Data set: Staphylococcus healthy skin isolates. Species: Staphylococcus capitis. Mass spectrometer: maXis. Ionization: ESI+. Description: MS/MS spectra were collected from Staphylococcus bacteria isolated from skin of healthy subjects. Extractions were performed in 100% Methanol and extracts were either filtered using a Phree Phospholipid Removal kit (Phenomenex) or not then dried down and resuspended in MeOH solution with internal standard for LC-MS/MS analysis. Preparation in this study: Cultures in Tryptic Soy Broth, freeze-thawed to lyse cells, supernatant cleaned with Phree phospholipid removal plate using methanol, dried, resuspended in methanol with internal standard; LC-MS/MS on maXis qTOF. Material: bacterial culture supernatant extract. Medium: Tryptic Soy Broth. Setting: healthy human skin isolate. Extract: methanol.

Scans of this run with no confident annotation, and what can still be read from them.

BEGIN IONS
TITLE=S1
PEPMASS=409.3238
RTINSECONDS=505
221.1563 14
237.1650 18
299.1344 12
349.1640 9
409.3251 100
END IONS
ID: Ion formula probably C23H46NaO4+. Another ion of the same compound would help confirm this.

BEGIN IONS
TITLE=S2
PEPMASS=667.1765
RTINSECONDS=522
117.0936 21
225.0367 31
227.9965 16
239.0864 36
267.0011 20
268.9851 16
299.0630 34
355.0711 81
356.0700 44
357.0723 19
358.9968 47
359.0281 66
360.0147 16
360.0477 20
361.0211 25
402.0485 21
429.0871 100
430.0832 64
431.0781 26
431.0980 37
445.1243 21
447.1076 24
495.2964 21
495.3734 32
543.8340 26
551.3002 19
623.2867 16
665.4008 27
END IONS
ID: Likely siloxane background ion. A better scan would help confirm this. Estimated probability 0.92.

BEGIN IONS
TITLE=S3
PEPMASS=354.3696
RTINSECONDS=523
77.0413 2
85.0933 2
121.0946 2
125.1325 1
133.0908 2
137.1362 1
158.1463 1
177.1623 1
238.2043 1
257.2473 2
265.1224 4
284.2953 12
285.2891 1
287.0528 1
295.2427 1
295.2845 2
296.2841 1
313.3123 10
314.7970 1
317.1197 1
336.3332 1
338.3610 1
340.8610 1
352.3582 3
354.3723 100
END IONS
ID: The ion is C23H48NO+. A better scan would help confirm this.

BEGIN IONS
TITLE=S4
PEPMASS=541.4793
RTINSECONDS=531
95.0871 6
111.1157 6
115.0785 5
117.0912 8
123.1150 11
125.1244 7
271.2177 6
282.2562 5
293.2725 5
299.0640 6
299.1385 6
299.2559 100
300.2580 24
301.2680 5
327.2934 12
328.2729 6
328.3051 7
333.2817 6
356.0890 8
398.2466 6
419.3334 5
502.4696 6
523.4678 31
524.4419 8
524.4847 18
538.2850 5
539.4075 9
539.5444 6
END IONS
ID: Ion formula probably C33H65O5+.
Annotated peaks: 95.0871: C7H11+ | 111.1157: C8H15+ | 117.0912: C6H13O2+ | 123.1150: C9H15+ | 299.2559: C18H35O3+ | 523.4678: C33H63O4+ (loss of H2O)

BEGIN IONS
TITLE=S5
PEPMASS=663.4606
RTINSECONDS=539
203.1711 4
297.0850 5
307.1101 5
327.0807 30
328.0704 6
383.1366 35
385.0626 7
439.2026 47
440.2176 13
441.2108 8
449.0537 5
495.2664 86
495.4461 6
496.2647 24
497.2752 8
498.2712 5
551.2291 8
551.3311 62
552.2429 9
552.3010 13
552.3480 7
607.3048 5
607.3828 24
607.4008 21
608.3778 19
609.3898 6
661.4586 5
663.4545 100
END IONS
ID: Tentatively Tris(2,4-di-tert-butylphenyl)phosphate, CC(C)(C)c1ccc(OP(=O)(Oc2ccc(C(C)(C)C)cc2C(C)(C)C)Oc2ccc(C(C)(C)C)cc2C(C)(C)C)c(C(C)(C)C)c1 (C42H63O4P, [M+H]+). Class: Organic phosphoric acids and derivatives. Estimated probability 0.62.
Structure candidates for C42H63O4P [M+H]+, most likely first: Tris(2,4-di-tert-butylphenyl)phosphate, CC(C)(C)c1ccc(OP(=O)(Oc2ccc(C(C)(C)C)cc2C(C)(C)C)Oc2ccc(C(C)(C)C)cc2C(C)(C)C)c(C(C)(C)C)c1 (62%) | other (38%)
Annotated peaks: 383.1366: C22H24O4P+ | 439.2026: C26H32O4P+ | 495.2664: C30H40O4P+ (loss of C12H24) | 497.2752: C30H42O4P+ (loss of C12H22) | 551.3311: C34H48O4P+ (loss of C8H16) | 663.4545: C42H64O4P+ (precursor)

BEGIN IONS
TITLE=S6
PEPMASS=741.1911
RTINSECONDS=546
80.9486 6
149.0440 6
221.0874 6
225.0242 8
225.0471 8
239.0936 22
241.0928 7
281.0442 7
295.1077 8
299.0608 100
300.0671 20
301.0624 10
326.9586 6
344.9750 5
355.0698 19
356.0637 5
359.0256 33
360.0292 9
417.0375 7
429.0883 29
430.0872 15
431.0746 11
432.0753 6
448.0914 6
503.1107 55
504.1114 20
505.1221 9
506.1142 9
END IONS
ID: Likely siloxane background ion. Estimated probability 0.95.

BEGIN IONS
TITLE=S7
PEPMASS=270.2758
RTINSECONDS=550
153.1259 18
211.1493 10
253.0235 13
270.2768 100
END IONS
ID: Ion formula probably C17H36NO+. A better scan would help confirm this.

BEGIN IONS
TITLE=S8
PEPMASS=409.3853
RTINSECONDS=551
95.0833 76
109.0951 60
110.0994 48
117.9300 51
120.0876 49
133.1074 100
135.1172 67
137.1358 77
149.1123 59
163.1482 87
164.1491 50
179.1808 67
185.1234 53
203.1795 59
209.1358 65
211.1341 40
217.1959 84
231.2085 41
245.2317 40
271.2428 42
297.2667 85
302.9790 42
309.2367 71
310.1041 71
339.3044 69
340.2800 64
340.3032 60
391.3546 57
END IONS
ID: Ion formula probably C30H49+. The call may need more than this one scan.

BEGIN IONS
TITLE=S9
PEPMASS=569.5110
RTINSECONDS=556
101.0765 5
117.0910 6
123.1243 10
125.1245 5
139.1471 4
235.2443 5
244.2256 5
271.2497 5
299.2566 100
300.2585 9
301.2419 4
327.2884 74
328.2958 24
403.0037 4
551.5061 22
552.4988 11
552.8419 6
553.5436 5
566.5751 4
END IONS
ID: Ion formula probably C35H69O5+.
Annotated peaks: 117.0910: C6H13O2+ | 139.1471: C10H19+ | 235.2443: C17H31+ | 299.2566: C18H35O3+ | 327.2884: C20H39O3+ | 551.5061: C35H67O4+ (loss of H2O)

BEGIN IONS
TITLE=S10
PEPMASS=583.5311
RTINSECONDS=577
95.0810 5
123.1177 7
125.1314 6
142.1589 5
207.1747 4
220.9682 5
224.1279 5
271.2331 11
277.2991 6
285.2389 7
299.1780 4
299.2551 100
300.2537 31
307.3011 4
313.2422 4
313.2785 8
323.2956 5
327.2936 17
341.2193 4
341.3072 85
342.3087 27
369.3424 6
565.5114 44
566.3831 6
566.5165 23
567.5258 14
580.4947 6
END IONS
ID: Ion formula probably C36H71O5+. Estimated probability 0.76.
Annotated peaks: 123.1177: C9H15+ | 125.1314: C9H17+ | 207.1747: C14H23O+ | 285.2389: C17H33O3+ | 299.2551: C18H35O3+ | 307.3011: C21H39O+ | 323.2956: C21H39O2+ | 341.3072: C21H41O3+

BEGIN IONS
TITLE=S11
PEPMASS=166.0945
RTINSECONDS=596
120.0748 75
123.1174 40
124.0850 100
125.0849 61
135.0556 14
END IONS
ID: Mass differences fit C2H2O to 124.0850.

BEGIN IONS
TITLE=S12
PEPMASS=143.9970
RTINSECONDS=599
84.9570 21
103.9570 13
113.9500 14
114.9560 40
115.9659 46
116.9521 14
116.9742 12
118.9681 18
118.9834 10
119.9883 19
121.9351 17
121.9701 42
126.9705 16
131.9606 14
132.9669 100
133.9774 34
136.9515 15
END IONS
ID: Likely inorganic or metal-containing ion. A better scan would help confirm this. Estimated probability 0.78.
